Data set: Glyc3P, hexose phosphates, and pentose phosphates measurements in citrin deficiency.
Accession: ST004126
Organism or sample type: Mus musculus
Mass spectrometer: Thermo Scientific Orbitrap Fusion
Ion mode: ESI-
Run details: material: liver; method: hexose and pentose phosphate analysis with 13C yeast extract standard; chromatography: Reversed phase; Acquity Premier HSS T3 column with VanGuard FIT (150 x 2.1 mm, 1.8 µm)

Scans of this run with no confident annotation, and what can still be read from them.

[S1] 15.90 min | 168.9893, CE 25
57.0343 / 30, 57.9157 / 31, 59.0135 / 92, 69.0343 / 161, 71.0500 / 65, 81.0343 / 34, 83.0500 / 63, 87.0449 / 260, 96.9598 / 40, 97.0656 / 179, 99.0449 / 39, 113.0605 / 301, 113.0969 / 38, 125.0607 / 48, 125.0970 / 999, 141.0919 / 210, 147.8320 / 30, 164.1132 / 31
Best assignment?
By mass alone: 59.0135 C2H3O2-.

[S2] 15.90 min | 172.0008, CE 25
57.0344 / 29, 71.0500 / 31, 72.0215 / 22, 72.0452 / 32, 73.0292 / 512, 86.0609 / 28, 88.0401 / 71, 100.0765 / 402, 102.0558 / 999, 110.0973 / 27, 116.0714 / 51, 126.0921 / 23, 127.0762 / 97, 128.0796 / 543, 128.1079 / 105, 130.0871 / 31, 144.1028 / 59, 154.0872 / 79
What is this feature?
By mass alone: 88.0401 C3H6NO2-.

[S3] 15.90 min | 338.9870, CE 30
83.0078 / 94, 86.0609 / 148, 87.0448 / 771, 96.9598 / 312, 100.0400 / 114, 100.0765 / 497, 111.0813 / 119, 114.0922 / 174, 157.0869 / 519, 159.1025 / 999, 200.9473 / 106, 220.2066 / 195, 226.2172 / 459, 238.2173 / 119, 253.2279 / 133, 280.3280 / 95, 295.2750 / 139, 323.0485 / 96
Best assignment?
Likely inorganic or metal-containing ion. A better scan would help confirm this. (p = 0.78)

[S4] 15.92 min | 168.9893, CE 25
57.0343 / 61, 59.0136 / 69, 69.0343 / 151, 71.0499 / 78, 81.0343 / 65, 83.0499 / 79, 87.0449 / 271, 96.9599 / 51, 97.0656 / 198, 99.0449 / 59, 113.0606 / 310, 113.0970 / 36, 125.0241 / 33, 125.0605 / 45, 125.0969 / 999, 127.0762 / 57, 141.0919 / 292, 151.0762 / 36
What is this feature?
By mass alone: 59.0136 C2H3O2-, 57.0343 C3H5O-.

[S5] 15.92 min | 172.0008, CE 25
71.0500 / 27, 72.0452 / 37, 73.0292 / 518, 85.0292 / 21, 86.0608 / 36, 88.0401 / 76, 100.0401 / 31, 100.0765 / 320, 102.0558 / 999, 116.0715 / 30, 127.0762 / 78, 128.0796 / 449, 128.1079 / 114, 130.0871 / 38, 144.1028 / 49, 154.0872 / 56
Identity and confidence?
By mass alone: 88.0401 C3H6NO2-.

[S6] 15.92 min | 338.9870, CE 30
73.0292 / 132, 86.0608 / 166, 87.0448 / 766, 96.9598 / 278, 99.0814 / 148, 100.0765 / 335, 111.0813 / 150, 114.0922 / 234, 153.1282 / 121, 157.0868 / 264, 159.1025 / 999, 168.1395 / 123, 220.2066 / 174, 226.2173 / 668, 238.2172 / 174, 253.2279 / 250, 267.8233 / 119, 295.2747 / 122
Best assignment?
Likely inorganic or metal-containing ion. A better scan would help confirm this. (p = 0.78)

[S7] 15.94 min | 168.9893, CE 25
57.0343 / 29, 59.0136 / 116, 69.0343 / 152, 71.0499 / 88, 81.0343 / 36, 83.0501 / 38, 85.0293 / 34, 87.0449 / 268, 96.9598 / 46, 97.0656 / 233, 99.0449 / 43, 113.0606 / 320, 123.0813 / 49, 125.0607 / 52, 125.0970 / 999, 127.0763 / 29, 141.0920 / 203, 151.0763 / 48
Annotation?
By mass alone: 59.0136 C2H3O2-.

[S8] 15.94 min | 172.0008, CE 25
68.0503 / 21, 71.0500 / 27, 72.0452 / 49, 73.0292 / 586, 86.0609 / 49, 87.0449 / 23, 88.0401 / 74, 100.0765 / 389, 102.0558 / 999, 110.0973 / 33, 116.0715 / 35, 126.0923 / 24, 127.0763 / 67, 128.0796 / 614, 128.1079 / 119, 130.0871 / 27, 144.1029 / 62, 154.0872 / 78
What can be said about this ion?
By mass alone: 88.0401 C3H6NO2-.

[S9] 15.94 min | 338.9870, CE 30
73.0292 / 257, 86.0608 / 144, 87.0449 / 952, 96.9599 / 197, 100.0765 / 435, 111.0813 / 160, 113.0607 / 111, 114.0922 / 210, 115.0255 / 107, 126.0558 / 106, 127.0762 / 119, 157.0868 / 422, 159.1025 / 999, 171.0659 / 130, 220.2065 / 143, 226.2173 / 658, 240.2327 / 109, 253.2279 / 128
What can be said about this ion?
Likely inorganic or metal-containing ion. A better scan would help confirm this. (p = 0.78)

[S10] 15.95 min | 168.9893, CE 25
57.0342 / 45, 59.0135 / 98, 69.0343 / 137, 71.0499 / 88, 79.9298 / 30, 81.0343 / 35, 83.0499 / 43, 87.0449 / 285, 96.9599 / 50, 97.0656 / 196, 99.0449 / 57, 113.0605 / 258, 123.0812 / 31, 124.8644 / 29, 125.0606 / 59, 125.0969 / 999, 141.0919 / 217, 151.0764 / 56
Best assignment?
By mass alone: 59.0135 C2H3O2-.

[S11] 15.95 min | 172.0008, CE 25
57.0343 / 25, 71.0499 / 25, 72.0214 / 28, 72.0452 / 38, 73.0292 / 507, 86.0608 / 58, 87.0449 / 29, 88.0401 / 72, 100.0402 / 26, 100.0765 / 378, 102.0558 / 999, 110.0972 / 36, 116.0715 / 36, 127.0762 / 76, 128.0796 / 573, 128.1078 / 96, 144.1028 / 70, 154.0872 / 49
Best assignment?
By mass alone: 88.0401 C3H6NO2-.

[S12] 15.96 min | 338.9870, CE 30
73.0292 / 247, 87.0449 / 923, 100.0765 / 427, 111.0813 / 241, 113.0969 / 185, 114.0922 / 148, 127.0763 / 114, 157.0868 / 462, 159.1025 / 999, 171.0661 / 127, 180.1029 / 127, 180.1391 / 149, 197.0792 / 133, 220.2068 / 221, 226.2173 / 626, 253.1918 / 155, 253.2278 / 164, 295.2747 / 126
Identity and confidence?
Likely inorganic or metal-containing ion. A better scan would help confirm this. (p = 0.78)

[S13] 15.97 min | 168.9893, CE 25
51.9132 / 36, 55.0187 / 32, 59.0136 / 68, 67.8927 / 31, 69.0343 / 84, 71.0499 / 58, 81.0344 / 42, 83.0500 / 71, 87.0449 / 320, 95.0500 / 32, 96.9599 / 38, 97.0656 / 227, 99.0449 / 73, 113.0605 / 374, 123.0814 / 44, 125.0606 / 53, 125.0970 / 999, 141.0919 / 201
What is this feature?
By mass alone: 59.0136 C2H3O2-.

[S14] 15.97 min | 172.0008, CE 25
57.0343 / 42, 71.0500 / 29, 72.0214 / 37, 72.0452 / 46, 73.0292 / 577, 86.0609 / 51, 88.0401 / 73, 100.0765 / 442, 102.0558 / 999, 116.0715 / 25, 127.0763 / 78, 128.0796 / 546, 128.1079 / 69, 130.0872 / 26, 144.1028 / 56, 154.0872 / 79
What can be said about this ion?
By mass alone: 88.0401 C3H6NO2-.

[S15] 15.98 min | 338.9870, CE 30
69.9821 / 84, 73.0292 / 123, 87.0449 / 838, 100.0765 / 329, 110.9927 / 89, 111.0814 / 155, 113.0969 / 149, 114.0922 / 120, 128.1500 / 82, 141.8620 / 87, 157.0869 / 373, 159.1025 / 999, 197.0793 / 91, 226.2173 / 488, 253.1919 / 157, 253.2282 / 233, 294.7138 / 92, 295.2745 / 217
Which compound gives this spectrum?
Likely inorganic or metal-containing ion. A better scan would help confirm this. (p = 0.78)

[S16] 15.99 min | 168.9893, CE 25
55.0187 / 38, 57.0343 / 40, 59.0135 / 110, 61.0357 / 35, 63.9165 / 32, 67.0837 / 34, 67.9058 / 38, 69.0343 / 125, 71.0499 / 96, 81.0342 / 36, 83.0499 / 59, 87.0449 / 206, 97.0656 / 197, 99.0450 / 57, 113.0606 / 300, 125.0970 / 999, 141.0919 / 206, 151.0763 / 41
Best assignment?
By mass alone: 59.0135 C2H3O2-.

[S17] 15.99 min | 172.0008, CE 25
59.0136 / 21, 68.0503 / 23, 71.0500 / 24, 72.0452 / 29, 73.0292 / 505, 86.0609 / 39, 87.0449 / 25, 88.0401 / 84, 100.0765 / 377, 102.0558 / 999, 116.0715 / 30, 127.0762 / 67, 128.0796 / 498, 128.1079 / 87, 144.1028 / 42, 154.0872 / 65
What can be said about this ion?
By mass alone: 88.0401 C3H6NO2-.

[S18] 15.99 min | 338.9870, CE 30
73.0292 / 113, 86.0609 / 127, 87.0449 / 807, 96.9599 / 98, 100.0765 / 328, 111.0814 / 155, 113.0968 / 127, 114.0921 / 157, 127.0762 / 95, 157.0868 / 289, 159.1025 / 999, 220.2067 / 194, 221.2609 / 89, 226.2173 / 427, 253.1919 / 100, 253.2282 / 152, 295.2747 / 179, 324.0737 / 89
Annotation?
Likely inorganic or metal-containing ion. A better scan would help confirm this. (p = 0.78)

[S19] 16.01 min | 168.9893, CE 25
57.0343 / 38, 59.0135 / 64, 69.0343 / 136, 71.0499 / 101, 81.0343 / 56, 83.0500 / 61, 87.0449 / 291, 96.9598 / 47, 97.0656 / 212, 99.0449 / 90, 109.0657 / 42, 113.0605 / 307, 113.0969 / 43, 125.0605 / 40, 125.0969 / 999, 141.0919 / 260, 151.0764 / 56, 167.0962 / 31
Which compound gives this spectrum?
By mass alone: 59.0135 C2H3O2-.

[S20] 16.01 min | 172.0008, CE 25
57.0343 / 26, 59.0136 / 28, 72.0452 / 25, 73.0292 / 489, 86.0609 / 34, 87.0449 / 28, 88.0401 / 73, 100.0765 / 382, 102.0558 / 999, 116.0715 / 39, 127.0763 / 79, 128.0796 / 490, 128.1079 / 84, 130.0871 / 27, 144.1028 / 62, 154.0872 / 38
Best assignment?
By mass alone: 88.0401 C3H6NO2-.

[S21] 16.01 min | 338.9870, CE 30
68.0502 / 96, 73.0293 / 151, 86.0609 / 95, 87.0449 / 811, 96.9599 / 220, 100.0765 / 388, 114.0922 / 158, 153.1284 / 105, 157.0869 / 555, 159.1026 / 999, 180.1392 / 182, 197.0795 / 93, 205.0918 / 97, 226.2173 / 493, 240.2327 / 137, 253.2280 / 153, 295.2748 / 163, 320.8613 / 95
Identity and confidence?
Likely inorganic or metal-containing ion. A better scan would help confirm this. (p = 0.78)

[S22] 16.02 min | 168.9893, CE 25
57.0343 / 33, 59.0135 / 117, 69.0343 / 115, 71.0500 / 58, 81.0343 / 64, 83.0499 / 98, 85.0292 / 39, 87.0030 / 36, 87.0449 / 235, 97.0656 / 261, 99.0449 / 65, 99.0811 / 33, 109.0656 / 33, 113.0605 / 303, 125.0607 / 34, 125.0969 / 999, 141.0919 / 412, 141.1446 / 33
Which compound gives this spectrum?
By mass alone: 59.0135 C2H3O2-.

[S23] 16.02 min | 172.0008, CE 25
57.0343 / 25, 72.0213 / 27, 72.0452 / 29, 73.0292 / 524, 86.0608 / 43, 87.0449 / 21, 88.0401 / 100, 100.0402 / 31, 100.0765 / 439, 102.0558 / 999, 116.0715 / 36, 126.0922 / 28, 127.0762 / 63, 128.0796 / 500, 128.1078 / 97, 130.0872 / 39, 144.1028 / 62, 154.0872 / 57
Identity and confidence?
By mass alone: 88.0401 C3H6NO2-.

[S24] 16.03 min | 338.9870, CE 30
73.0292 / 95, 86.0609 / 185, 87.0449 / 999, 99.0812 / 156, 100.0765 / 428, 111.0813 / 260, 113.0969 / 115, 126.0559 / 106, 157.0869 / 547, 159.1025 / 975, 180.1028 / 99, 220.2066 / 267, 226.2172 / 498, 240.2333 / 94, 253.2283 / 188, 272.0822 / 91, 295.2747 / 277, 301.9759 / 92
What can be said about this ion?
By mass alone: 111.0813 C7H11O-, 100.0765 C5H10NO-, 99.0812 C6H11O-, 87.0449 C4H7O2-, 86.0609 C4H8NO-.

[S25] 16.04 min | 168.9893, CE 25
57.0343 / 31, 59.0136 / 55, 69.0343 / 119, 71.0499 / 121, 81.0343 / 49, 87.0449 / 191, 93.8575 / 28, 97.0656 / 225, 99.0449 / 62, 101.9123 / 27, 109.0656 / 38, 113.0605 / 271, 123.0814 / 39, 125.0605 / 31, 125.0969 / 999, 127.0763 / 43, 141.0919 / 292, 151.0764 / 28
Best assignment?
By mass alone: 59.0136 C2H3O2-.
